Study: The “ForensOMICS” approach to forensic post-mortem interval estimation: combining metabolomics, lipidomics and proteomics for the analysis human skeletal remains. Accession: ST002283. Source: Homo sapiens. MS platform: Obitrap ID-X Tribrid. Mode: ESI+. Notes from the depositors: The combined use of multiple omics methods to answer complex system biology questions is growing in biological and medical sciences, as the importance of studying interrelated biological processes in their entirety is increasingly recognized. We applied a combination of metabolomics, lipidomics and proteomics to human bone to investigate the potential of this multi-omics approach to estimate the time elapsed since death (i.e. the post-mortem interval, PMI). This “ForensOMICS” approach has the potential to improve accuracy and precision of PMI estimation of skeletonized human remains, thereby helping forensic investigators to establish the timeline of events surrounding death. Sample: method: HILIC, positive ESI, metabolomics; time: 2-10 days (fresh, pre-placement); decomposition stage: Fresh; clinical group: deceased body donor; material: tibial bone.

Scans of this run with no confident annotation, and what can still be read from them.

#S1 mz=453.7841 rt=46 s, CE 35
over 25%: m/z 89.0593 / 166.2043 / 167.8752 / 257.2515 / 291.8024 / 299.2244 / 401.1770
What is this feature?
Reads as inorganic or metal-containing ion. This scan alone may not settle the call. The spectrum may be mixed.

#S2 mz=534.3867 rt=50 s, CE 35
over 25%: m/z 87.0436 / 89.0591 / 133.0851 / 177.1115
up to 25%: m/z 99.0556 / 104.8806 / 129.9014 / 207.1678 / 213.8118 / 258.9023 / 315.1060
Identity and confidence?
Unassigned. The spectrum may be mixed.

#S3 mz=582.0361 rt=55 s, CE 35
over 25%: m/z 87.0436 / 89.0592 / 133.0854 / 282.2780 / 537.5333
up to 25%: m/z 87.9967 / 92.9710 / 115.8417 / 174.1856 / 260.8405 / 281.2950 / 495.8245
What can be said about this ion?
Not annotated. The spectrum may be mixed.

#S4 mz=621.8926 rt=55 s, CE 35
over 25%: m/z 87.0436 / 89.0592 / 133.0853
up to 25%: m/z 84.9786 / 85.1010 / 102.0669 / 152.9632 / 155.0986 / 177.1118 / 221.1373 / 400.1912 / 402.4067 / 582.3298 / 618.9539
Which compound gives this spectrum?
Unknown. The spectrum may be mixed.

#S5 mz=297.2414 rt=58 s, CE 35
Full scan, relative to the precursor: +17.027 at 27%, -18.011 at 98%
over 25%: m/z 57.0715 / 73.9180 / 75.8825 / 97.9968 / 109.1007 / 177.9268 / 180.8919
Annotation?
Tentative composition C18H33O3+. Much of the strong signal is not assigned to this ion.

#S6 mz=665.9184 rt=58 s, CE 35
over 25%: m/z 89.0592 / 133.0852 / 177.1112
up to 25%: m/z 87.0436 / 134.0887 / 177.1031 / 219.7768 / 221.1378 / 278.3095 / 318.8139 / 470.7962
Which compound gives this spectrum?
Unknown. The spectrum may be mixed.

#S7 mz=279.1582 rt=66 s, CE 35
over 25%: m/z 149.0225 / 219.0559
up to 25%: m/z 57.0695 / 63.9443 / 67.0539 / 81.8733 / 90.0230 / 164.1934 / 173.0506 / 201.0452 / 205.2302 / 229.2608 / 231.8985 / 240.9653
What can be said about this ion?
Ion formula C16H23O4+; adduct and structure open. The spectrum may be mixed.

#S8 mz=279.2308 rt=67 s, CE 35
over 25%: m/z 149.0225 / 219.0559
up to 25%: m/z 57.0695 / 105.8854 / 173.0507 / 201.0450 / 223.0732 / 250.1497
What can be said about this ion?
Tentative composition C18H31O2+. This ion alone may not settle the call. Much of the strong signal is not assigned to this ion. The spectrum may be mixed.
